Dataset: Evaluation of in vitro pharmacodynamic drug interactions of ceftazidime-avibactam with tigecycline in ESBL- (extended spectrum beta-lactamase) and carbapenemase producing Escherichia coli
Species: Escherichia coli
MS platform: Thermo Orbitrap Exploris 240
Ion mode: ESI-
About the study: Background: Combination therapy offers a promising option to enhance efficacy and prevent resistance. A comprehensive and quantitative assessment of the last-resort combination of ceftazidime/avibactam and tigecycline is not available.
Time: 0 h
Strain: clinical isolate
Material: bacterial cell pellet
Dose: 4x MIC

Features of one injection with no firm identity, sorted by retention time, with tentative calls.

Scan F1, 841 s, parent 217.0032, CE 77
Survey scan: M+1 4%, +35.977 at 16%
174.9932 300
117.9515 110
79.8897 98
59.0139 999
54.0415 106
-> Neutral losses: C2H2O to 174.9932. Formula candidates: C4H11O6P2- 0.16.

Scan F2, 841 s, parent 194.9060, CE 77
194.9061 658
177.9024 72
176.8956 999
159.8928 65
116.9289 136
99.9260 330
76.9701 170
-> Likely inorganic or metal-containing ion.

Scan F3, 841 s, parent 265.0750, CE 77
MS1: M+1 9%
259.0140 236
96.9611 318 HO4S-
59.0140 999 C2H3O2-
58.9561 255
-> Best ion formula, uncertain: C10H17O6S-. This scan alone may not settle the call.
